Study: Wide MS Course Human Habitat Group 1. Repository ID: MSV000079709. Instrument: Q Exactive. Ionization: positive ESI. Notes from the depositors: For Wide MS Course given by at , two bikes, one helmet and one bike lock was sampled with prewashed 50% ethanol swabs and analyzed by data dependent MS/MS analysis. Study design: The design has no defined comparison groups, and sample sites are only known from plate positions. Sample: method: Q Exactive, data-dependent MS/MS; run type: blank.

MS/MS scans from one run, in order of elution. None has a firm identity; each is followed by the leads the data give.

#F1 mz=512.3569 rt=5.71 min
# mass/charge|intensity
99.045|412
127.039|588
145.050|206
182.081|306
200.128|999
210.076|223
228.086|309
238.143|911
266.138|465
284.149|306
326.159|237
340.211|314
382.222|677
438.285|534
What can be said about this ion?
Ion formula probably C28H50NO7+.
Peaks:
  99.045 = C5H7O2+
  127.039 = C6H7O3+
  145.050 = C6H9O4+
  182.081 = C9H12NO3+
  200.128 = C10H18NO3+
  210.076 = C10H12NO4+
  228.086 = C10H14NO5+
  238.143 = C13H20NO3+
  266.138 = C14H20NO4+
  284.149 = C14H22NO5+
  382.222 = C20H32NO6+
  438.285 = C24H40NO6+ loss of C4H10O

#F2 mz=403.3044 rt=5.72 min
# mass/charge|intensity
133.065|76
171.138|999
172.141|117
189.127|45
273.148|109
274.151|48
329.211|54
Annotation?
Likely formula C22H42O6 ([M+H]+, ion C22H43O6+).
Peaks:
  133.065 = C9H9O+
  171.138 = C10H19O2+
  189.127 = C13H17O+

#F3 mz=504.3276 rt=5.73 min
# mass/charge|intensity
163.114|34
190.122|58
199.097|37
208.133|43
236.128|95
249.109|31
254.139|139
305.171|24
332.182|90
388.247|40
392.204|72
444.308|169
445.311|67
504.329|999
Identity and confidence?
Ion formula probably C27H47NNaO6+.
Peaks:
  190.122 = C12H16NO+
  199.097 = C10H15O4+
  208.133 = C12H18NO2+
  236.128 = C13H18NO3+
  254.139 = C13H20NO4+
  388.247 = C21H35NNaO4+
  392.204 = C19H31NNaO6+
  444.308 = C25H43NNaO4+ loss of C2H4O2
  504.329 = C27H47NNaO6+ (precursor)

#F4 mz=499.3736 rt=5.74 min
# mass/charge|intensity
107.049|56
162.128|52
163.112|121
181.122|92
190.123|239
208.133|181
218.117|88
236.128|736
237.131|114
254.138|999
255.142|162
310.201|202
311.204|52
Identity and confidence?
Ion formula probably C27H51N2O6+.
Peaks:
  107.049 = C7H7O+
  162.128 = C11H16N+
  163.112 = C11H15O+
  181.122 = C11H17O2+
  190.123 = C12H16NO+
  208.133 = C12H18NO2+
  218.117 = C13H16NO2+
  236.128 = C13H18NO3+
  254.138 = C13H20NO4+
  310.201 = C17H28NO4+

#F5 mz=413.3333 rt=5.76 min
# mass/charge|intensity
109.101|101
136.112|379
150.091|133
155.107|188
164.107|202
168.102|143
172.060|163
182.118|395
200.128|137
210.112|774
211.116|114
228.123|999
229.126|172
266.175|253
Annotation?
Fragments with one fitting formula: 164.107 C10H14NO+, 155.107 C9H15O2+, 150.091 C9H12NO+, 136.112 C9H14N+, 109.101 C8H13+.

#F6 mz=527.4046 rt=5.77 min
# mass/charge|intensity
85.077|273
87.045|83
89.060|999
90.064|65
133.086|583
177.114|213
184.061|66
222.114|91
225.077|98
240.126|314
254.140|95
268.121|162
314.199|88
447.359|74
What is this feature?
Ion formula probably C29H55N2O6+.
Peaks:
  184.061 = C8H10NO4+
  225.077 = C11H13O5+
  240.126 = C15H16N2O+•
  447.359 = C27H47N2O3+ loss of C2H8O3

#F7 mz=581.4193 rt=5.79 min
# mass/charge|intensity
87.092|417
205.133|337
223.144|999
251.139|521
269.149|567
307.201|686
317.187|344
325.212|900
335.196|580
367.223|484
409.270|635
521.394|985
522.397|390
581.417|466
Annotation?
Fragments with one fitting formula: 87.092 C4H11N2+.

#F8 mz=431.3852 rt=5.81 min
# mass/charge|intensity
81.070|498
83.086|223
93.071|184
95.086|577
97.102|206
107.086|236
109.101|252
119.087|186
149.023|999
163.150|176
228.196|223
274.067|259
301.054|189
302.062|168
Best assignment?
Fragments with one fitting formula: 149.023 C8H5O3+, 109.101 C8H13+, 107.086 C8H11+, 95.086 C7H11+, 81.070 C6H9+. Possible markers: 149.023 (phthalate).

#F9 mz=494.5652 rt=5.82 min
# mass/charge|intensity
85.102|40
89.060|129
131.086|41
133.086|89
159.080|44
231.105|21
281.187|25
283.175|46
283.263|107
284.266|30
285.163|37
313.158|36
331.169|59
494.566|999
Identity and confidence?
Fragments with one fitting formula: 159.080 C11H11O+, 133.086 C6H13O3+, 131.086 C10H11+, 89.060 C4H9O2+, 85.102 C6H13+. Possible markers: 133.086 (polyethylene glycol unit), 89.060 (polyethylene glycol unit).

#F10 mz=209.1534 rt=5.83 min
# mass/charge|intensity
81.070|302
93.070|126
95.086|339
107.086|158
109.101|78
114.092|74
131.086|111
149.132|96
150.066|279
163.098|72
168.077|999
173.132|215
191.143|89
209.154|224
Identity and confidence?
The ion is C13H21O2+.

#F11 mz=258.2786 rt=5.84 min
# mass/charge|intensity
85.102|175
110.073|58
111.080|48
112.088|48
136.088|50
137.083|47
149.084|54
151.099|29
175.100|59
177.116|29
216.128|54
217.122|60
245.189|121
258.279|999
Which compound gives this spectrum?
Ion formula probably C16H36NO+.

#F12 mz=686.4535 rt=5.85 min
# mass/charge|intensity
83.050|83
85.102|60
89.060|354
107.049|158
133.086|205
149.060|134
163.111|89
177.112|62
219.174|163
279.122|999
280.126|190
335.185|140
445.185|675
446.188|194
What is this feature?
Fragments with one fitting formula: 133.086 C6H13O3+, 107.049 C7H7O+, 89.060 C4H9O2+, 85.102 C6H13+, 83.050 C5H7O+. Possible markers: 133.086 (polyethylene glycol unit), 89.060 (polyethylene glycol unit).

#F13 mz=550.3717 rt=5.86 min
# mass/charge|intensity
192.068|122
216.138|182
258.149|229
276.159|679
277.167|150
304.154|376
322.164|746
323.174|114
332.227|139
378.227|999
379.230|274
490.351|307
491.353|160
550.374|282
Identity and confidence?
Ion formula probably C31H52NO7+.

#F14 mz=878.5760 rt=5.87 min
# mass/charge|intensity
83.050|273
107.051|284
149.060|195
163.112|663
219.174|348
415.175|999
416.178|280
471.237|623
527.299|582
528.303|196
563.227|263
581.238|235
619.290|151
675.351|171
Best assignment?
Fragments with one fitting formula: 163.112 C11H15O+, 83.050 C5H7O+.

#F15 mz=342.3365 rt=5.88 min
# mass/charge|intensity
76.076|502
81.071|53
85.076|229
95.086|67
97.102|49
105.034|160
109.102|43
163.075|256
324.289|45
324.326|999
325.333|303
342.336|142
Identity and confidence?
Likely formula C21H43NO2 ([M+H]+, ion C21H44NO2+).

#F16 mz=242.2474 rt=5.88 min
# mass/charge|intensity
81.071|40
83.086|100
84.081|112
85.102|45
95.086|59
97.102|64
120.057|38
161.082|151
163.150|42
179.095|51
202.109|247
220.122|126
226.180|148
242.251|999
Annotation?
Fragments with one fitting formula: 97.102 C7H13+, 84.081 C5H10N+, 83.086 C6H11+. Possible markers: 84.081 (lysine or pipecolate immonium).

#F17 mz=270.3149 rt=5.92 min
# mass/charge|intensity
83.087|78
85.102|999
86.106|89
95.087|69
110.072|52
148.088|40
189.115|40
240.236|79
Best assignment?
Tentative formulas, best first: C18H40N+ 0.59. If C18H40N+: fragment formulas: 85.102 C6H13+, 83.087 C6H11+.

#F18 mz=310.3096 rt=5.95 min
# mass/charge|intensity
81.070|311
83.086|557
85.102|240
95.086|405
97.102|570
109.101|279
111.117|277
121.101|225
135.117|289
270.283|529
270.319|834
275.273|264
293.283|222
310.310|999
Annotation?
The ion is C20H40NO+.
Peaks:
  81.070 = C6H9+
  83.086 = C6H11+
  85.102 = C6H13+
  95.086 = C7H11+
  97.102 = C7H13+
  109.101 = C8H13+
  111.117 = C8H15+
  121.101 = C9H13+
  135.117 = C10H15+
  310.310 = C20H40NO+ (precursor)

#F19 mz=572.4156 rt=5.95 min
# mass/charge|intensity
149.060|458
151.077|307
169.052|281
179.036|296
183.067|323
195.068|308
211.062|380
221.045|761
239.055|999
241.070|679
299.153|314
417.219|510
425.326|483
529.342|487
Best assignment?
Ion formula probably C31H58NO8+.
Peaks:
  149.060 = C9H9O2+
  169.052 = C11H7NO+•
  183.067 = C12H9NO+•
  195.068 = C13H9NO+•
  221.045 = C11H9O5+
  239.055 = C11H11O6+
  241.070 = C11H13O6+
  425.326 = C25H45O5+

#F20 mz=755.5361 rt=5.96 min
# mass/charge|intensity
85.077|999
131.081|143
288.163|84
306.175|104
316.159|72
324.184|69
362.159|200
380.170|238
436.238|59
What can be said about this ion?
Fragments with one fitting formula: 131.081 C5H11N2O2+, 85.077 C4H9N2+.

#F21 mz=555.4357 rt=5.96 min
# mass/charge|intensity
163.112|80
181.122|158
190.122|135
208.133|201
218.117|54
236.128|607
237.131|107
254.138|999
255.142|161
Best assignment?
Ion formula probably C31H59N2O6+.
Peaks:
  163.112 = C11H15O+
  181.122 = C11H17O2+
  190.122 = C12H16NO+
  208.133 = C12H18NO2+
  218.117 = C13H16NO2+
  236.128 = C13H18NO3+
  254.138 = C13H20NO4+

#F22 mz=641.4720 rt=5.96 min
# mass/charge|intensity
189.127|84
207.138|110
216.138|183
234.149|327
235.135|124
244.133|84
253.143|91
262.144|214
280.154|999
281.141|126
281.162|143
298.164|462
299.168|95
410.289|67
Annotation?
Ion formula probably C35H65N2O8+.

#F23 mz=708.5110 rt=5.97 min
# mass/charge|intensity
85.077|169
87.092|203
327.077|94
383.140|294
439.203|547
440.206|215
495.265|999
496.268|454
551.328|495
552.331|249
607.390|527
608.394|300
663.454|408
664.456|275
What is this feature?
Fragments with one fitting formula: 87.092 C4H11N2+, 85.077 C4H9N2+.

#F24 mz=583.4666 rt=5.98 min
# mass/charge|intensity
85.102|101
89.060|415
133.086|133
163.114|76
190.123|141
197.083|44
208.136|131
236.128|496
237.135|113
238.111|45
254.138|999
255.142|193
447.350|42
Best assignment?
Fragments with one fitting formula: 133.086 C6H13O3+, 89.060 C4H9O2+. Possible markers: 89.060 (polyethylene glycol unit).

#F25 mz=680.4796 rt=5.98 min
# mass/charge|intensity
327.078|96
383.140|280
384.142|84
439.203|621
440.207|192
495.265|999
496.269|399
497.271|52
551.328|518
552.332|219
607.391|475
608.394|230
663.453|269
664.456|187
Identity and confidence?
The ion is C42H67NO4P+.

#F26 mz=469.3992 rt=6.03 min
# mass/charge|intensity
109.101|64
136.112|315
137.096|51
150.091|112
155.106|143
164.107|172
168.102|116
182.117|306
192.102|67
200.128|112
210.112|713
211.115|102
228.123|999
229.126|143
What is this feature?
Tentative formulas, best first: C27H53N2O4+ 0.76. If right, neutral C27H52N2O4, [M+H]+. If C27H53N2O4+: main product ions: 228.123 C11H18NO4+, 210.112 C11H16NO3+, 200.128 C10H18NO3+, 192.102 C11H14NO2+, 182.117 C10H16NO2+, 168.102 C9H14NO2+, 164.107 C10H14NO+, 155.106 C9H15O2+, 150.091 C9H12NO+, 137.096 C9H13O+, 136.112 C9H14N+, 109.101 C8H13+.

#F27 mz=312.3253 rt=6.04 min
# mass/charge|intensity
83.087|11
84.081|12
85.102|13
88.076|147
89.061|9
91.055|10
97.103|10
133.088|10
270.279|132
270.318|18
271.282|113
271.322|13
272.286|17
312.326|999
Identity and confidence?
Ion formula probably C20H42NO+.
Peaks:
  84.081 = C5H10N+
  85.102 = C6H13+
  88.076 = C4H10NO+
  270.279 = C17H36NO+ loss of C3H6
  312.326 = C20H42NO+ (precursor)

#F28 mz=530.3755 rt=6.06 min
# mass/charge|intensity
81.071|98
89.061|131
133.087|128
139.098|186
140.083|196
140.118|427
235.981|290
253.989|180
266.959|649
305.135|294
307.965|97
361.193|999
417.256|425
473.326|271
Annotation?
Fragments with one fitting formula: 140.118 C7H14N3+, 140.083 C6H10N3O+, 139.098 C6H11N4+.

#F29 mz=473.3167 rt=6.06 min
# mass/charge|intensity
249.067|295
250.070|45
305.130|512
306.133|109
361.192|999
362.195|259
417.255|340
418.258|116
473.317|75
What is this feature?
Likely formula C29H45O3P ([M+H]+, ion C29H46O3P+).
